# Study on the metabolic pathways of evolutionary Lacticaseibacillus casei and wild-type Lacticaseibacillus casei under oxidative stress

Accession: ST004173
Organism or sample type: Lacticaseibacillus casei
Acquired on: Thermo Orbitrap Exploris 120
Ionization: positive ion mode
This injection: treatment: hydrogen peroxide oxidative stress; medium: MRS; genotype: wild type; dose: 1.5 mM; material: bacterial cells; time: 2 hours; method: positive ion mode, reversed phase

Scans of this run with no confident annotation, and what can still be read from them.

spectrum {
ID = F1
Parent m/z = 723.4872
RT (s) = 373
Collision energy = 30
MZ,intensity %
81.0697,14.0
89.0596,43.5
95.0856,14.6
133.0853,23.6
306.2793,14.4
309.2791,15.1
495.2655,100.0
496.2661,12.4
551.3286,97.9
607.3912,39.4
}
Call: By mass alone: 95.0856 C7H11+, 89.0596 C4H9O2+, 81.0697 C6H9+. No confident formula. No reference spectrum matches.

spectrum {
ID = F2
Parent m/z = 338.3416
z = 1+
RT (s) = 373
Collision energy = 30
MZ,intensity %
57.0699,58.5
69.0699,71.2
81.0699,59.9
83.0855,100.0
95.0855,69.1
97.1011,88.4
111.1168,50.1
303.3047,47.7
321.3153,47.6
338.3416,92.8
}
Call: Ion C22H44NO+, likely [M+H]+ of C22H43NO; structure open. Class: Fatty Acyls. (p = 0.96).
Assigned peaks: 57.0699: C4H9+; 69.0699: C5H9+; 81.0699: C6H9+; 83.0855: C6H11+; 95.0855: C7H11+; 97.1011: C7H13+; 111.1168: C8H15+; 303.3047: C22H39+; 321.3153: C22H41O+; 338.3416: precursor

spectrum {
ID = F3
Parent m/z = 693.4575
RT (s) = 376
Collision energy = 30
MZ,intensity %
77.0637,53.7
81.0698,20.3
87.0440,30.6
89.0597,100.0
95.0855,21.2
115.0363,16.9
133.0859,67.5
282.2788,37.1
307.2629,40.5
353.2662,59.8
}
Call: By mass alone: 133.0859 C6H13O3+, 95.0855 C7H11+, 89.0597 C4H9O2+, 87.0440 C4H7O2+, 81.0698 C6H9+. No confident formula. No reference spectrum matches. The spectrum may be mixed.

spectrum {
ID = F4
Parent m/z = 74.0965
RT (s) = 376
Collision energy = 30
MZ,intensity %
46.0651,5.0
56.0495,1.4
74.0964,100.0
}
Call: Composition C4H12N+; not identified further. Class: Organonitrogen compounds. (p = 1.00) The spectrum may be mixed.
Assigned peaks: 46.0651: C2H8N+; 74.0964: precursor

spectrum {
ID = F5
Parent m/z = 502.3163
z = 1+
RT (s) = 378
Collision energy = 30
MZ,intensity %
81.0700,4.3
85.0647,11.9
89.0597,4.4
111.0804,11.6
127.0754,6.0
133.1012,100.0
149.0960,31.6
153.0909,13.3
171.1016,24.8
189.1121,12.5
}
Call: [M+NH4]+ of C29H40O6, probably CCCc1ccc(C2OC(C(O)CO)C3OC(c4ccc(CCC)cc4)OC(CCC)C3O2)cc1. (p = 0.80).
Structure candidates for C29H40O6 [M+NH4]+, most likely first: CCCc1ccc(C2OC(C(O)CO)C3OC(c4ccc(CCC)cc4)OC(CCC)C3O2)cc1: 0.80; none of these: 0.20
Assigned peaks: 81.0700: C6H9+; 85.0647: C5H9O+; 111.0804: C7H11O+; 127.0754: C7H11O2+; 133.1012: C10H13+; 149.0960: C10H13O+; 153.0909: C9H13O2+; 171.1016: C9H15O3+; 189.1121: C9H17O4+

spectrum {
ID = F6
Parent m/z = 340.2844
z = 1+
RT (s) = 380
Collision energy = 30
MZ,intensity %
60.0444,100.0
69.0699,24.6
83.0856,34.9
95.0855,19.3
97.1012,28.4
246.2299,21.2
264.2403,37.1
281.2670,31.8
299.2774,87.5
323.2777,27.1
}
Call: Ion C20H38NO3+, likely [M+H]+ of C20H37NO3; structure open. (p = 0.78).
Assigned peaks: 60.0444: C2H6NO+; 69.0699: C5H9+; 83.0856: C6H11+; 95.0855: C7H11+; 97.1012: C7H13+

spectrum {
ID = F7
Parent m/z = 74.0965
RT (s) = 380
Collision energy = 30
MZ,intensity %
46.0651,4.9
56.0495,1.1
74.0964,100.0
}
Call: Composition C4H12N+; not identified further. Class: Organonitrogen compounds. (p = 1.00) The spectrum may be mixed.
Assigned peaks: 46.0651: C2H8N+; 74.0964: precursor

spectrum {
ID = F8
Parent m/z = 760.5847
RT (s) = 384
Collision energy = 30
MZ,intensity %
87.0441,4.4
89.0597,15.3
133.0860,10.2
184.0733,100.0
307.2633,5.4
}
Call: Ion C42H83NO8P+, likely [M+H]+ of C42H82NO8P; structure open. This scan alone may not settle the call. (p = 0.87) The spectrum may be mixed.
Assigned peaks: 87.0441: C4H7O2+; 184.0733: C5H15NO4P+; 307.2633: C20H35O2+

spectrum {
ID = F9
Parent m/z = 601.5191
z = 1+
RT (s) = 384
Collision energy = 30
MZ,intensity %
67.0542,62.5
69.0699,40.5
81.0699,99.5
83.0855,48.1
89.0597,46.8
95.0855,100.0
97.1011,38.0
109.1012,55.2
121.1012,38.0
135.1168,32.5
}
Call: Tentative composition C39H69O4+.
Assigned peaks: 67.0542: C5H7+; 69.0699: C5H9+; 81.0699: C6H9+; 83.0855: C6H11+; 95.0855: C7H11+; 97.1011: C7H13+; 109.1012: C8H13+; 121.1012: C9H13+; 135.1168: C10H15+

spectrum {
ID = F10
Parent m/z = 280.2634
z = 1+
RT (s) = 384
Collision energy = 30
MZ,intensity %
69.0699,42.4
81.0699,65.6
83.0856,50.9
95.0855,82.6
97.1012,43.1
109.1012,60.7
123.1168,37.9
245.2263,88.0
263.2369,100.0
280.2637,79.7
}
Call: Tentatively the lipid FA 18:2 amide (C18H33NO, [M+H]+). (p = 0.54).
Assigned peaks: 69.0699: C5H9+; 81.0699: C6H9+; 83.0856: C6H11+; 95.0855: C7H11+; 97.1012: C7H13+; 109.1012: C8H13+; 123.1168: C9H15+; 245.2263: C18H29+; 263.2369: C18H31O+; 280.2637: precursor

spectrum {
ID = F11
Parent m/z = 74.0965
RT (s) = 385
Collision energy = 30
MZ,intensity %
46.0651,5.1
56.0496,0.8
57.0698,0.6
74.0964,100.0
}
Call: Composition C4H12N+; not identified further. Class: Organonitrogen compounds. (p = 1.00) The spectrum may be mixed.
Assigned peaks: 46.0651: C2H8N+; 57.0698: C4H9+; 74.0964: precursor

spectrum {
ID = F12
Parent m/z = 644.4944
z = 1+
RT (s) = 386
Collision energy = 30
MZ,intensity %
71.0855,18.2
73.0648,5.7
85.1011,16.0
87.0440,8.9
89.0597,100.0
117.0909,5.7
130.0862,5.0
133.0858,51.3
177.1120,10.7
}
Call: Tentatively CCCCCCCCCCCCOCCOCCOCCOCCOCCOCCOCCOCCOCCOCCO or a related isomer (C32H66O11, [M+NH4]+). (p = 0.52).
Structure candidates for C32H66O11 [M+NH4]+, most likely first: CCCCCCCCCCCCOCCOCCOCCOCCOCCOCCOCCOCCOCCOCCO: 0.52; none of these: 0.48
Assigned peaks: 71.0855: C5H11+; 73.0648: C4H9O+; 85.1011: C6H13+; 87.0440: C4H7O2+; 89.0597: C4H9O2+; 117.0909: C6H13O2+; 133.0858: C6H13O3+; 177.1120: C8H17O4+

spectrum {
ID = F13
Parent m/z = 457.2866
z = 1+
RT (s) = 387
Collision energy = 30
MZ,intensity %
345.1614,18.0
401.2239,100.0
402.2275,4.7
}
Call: Tentative composition C28H42O3P+. This scan alone may not settle the call. (p = 0.69).
Structure candidates for C28H41O3P [M+H]+, most likely first: CC(C)(C)c1cc(C(C)(C)C)c2op(O)oc3c(C(C)(C)C)cc(C(C)(C)C)cc3c2c1: 0.17; none of these: 0.83
Assigned peaks: 345.1614: C20H26O3P+; 401.2239: C24H34O3P+

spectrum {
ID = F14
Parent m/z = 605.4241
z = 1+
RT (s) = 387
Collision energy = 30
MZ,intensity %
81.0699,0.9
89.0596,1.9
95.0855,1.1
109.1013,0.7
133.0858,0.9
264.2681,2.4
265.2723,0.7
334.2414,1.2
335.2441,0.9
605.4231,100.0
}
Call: Composition C30H62NaO10+; not identified further. Another ion of the same compound would help confirm this. (p = 0.98).
Assigned peaks: 81.0699: C6H9+; 89.0596: C4H9O2+; 95.0855: C7H11+; 109.1013: C8H13+; 133.0858: C6H13O3+; 605.4231: precursor

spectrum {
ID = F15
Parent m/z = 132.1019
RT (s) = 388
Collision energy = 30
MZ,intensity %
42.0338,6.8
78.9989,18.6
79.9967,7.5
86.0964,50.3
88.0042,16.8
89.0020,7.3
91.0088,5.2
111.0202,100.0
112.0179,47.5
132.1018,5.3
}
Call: Composition C6H14NO2+; not identified further. Much of the strong signal is not assigned to this ion. The spectrum may be mixed.

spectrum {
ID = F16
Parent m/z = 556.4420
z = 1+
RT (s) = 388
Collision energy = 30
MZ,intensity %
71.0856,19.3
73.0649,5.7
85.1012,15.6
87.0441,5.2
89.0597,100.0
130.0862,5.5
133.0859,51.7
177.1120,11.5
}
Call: [M+NH4]+ of C28H58O9; probably Octaethylene glycol monododecyl ether, CCCCCCCCCCCCOCCOCCOCCOCCOCCOCCOCCOCCO or a near isomer. (p = 0.74).
Structure candidates for C28H58O9 [M+NH4]+, most likely first: Octaethylene glycol monododecyl ether, CCCCCCCCCCCCOCCOCCOCCOCCOCCOCCOCCOCCO: 0.74; none of these: 0.26
Assigned peaks: 71.0856: C5H11+; 73.0649: C4H9O+; 85.1012: C6H13+; 87.0441: C4H7O2+; 89.0597: C4H9O2+; 133.0859: C6H13O3+; 177.1120: C8H17O4+

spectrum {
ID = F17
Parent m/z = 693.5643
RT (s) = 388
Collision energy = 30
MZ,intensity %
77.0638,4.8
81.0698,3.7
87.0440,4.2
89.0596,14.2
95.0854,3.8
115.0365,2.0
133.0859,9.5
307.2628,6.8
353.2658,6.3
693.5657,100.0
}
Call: Tentative composition C40H78NaO7+. (p = 0.82) The spectrum may be mixed.
Assigned peaks: 81.0698: C6H9+; 87.0440: C4H7O2+; 95.0854: C7H11+; 115.0365: C3H8NaO3+; 307.2628: C20H35O2+; 353.2658: C19H38NaO4+; 693.5657: precursor

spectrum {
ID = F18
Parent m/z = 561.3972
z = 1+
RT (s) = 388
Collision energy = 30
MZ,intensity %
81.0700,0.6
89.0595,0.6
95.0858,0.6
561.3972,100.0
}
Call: Tentatively Octaethylene glycol monododecyl ether, CCCCCCCCCCCCOCCOCCOCCOCCOCCOCCOCCOCCO or a related isomer (C28H58O9, [M+Na]+). Class: Organooxygen compounds. Another ion of the same compound would help confirm this. (p = 0.53).
Assigned peaks: 81.0700: C6H9+; 89.0595: C4H9O2+; 95.0858: C7H11+; 561.3972: precursor

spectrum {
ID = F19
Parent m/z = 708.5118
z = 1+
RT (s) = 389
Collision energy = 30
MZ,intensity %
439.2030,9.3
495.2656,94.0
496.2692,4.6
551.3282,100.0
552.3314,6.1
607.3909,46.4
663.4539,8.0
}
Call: Tentative formulas, best first: C44H71NO4P+ (score 0.29, explains 84%). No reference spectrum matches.

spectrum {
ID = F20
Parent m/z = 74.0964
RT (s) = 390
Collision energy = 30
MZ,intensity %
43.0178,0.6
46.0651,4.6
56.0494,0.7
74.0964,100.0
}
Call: Composition C4H12N+; not identified further. (p = 1.00) The spectrum may be mixed.
Assigned peaks: 46.0651: C2H8N+; 74.0964: precursor

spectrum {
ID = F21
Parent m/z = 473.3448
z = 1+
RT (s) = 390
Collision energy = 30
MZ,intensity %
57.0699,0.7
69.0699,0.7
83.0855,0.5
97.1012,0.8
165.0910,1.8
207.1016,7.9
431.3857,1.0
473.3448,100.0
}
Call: Composition C24H50NaO7+; not identified further. Another ion of the same compound would help confirm this.

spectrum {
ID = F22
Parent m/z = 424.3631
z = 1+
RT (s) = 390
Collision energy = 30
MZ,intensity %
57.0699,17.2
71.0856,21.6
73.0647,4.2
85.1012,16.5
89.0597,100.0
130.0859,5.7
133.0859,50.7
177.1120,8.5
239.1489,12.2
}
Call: Tentatively Laureth-5, CCCCCCCCCCCCOCCOCCOCCOCCOCCO or a related isomer (C22H46O6, [M+NH4]+). Class: Organooxygen compounds. (p = 0.69).
Structure candidates for C22H46O6 [M+NH4]+, most likely first: Laureth-5, CCCCCCCCCCCCOCCOCCOCCOCCOCCO: 0.69; CCCCCC(C)CCCCCOCCOCCOCCOCCOCCO: 0.07; CCCCCCCCC(C)CCOCCOCCOCCOCCOCCO: 0.06; CCCCCCC(C)CCCCOCCOCCOCCOCCOCCO: 0.03; none of these: 0.15
Assigned peaks: 57.0699: C4H9+; 71.0856: C5H11+; 73.0647: C4H9O+; 85.1012: C6H13+; 239.1489: C10H23O6+

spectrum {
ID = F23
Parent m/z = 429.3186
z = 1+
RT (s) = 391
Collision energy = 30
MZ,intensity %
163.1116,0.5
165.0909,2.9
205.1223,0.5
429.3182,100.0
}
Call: Tentatively Laureth-5, CCCCCCCCCCCCOCCOCCOCCOCCOCCO or a related isomer (C22H46O6, [M+Na]+). Another ion of the same compound would help confirm this. (p = 0.64).
Assigned peaks: 163.1116: C11H15O+; 165.0909: C10H13O2+; 429.3182: precursor

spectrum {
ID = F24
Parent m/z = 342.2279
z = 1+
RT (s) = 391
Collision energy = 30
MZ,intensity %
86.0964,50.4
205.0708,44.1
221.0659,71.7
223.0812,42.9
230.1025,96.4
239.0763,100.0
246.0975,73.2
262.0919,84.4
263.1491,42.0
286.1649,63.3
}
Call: Tentative composition C18H32NO5+. The call may need more than this one scan.

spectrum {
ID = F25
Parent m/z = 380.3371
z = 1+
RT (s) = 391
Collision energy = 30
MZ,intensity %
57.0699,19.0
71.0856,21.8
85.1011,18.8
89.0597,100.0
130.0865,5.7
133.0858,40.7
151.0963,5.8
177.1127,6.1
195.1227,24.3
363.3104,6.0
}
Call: [M+NH4]+ of C20H42O5; probably 3,6,9,12-Tetraoxatetracosan-1-ol, CCCCCCCCCCCCOCCOCCOCCOCCO or a near isomer. (p = 0.81).
Structure candidates for C20H42O5 [M+NH4]+, most likely first: 3,6,9,12-Tetraoxatetracosan-1-ol, CCCCCCCCCCCCOCCOCCOCCOCCO: 0.81; 2-[2-[2-[2-(5-methylundecoxy)ethoxy]ethoxy]ethoxy]ethanol, CCCCCCC(C)CCCCOCCOCCOCCOCCO: 0.05; none of these: 0.14
Assigned peaks: 57.0699: C4H9+; 71.0856: C5H11+; 85.1011: C6H13+; 151.0963: C6H15O4+; 195.1227: C8H19O5+; 363.3104: C20H43O5+

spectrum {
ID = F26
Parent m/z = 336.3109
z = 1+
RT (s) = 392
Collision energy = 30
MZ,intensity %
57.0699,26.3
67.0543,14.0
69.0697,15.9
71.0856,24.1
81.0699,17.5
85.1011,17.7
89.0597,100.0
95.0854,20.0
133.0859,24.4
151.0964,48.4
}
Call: [M+NH4]+ of C18H38O4; probably Triethylene Glycol Monododecyl Ether, CCCCCCCCCCCCOCCOCCOCCO or a near isomer. (p = 0.76).
Structure candidates for C18H38O4 [M+NH4]+, most likely first: Triethylene Glycol Monododecyl Ether, CCCCCCCCCCCCOCCOCCOCCO: 0.76; 2-[2-[2-(10-methylundecoxy)ethoxy]ethoxy]ethanol, CC(C)CCCCCCCCCOCCOCCOCCO: 0.03; none of these: 0.21
Assigned peaks: 57.0699: C4H9+; 67.0543: C5H7+; 69.0697: C5H9+; 71.0856: C5H11+; 81.0699: C6H9+; 85.1011: C6H13+; 95.0854: C7H11+; 151.0964: C6H15O4+

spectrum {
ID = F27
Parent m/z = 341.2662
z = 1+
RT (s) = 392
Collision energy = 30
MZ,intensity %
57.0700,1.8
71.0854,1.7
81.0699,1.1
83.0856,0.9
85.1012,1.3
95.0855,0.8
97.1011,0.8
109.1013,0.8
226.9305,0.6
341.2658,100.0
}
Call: [M+Na]+ of C18H38O4; probably Triethylene Glycol Monododecyl Ether, CCCCCCCCCCCCOCCOCCOCCO or a near isomer. Another ion of the same compound would help confirm this. (p = 0.73).
Assigned peaks: 57.0700: C4H9+; 71.0854: C5H11+; 81.0699: C6H9+; 83.0856: C6H11+; 85.1012: C6H13+; 95.0855: C7H11+; 97.1011: C7H13+; 109.1013: C8H13+; 341.2658: precursor

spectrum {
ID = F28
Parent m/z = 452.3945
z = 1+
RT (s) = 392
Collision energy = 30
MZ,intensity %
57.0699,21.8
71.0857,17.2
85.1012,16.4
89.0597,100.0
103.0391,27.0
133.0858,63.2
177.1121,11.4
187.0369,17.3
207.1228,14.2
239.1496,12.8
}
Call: Ion C24H54NO6+, likely [M+NH4]+ of C24H50O6; structure open. (p = 0.76).
Structure candidates for C24H50O6 [M+NH4]+, most likely first: CCCCCCCCCCCCCCOCCOCCOCCOCCOCCO: 0.53; none of these: 0.47
Assigned peaks: 57.0699: C4H9+; 71.0857: C5H11+; 85.1012: C6H13+; 103.0391: C4H7O3+; 207.1228: C9H19O5+; 239.1496: C10H23O6+

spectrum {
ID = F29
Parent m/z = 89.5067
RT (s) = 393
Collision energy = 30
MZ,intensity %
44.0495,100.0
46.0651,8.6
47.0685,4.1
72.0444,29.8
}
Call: No confident formula. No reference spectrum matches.

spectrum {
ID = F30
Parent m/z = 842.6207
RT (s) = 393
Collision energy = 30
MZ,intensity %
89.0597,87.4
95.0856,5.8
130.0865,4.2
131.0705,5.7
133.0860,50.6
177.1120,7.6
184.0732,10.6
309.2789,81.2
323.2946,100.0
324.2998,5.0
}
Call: By mass alone: 133.0860 C6H13O3+, 131.0705 C6H11O3+, 95.0856 C7H11+, 89.0597 C4H9O2+. No confident formula. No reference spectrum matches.

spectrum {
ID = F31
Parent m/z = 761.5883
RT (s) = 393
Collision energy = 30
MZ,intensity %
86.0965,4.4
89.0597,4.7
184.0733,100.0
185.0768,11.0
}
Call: Probably PC 34:1, C42H82NO8P, as [M+H]+. What was isolated is the M+1 isotope of that ion. (p = 0.87) The spectrum may be mixed.

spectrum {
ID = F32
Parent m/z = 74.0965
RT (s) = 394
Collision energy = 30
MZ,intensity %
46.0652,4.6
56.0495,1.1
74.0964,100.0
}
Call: Composition C4H12N+; not identified further. (p = 1.00) The spectrum may be mixed.
Assigned peaks: 46.0652: C2H8N+; 74.0964: precursor

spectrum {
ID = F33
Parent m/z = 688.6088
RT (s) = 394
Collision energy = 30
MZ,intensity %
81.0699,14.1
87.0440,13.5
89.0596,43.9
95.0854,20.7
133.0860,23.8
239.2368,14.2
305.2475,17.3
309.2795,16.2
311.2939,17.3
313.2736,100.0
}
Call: Tentative composition C40H82NO7+. (p = 0.64).
Structure candidates for C40H78O7 [M+NH4]+, most likely first: CCCCCCCCCCCCCCCC(=O)OCC(COCCOCCOC)OC(=O)CCCCCCCCCCCCCCC: 0.09; CCCCCCCCCCCCCCCCCC(=O)OCC(O)COCC(O)COC(=O)CCCCCCCCCCCCCCC (in silico): 0.04; CCCCCCCCCCCCCCCCCC(=O)OCC(CO)OC(CO)COC(=O)CCCCCCCCCCCCCCC: 0.04; none of these: 0.83
Assigned peaks: 81.0699: C6H9+; 87.0440: C4H7O2+; 95.0854: C7H11+; 239.2368: C16H31O+; 305.2475: C20H33O2+; 309.2795: C20H37O2+; 311.2939: C20H39O2+; 313.2736: C19H37O3+

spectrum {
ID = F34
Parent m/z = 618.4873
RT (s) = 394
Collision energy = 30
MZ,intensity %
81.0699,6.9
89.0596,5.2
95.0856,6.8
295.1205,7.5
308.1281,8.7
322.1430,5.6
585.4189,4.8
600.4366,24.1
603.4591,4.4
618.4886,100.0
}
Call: By mass alone: 95.0856 C7H11+, 89.0596 C4H9O2+, 81.0699 C6H9+. No confident formula. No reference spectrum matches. The spectrum may be mixed.
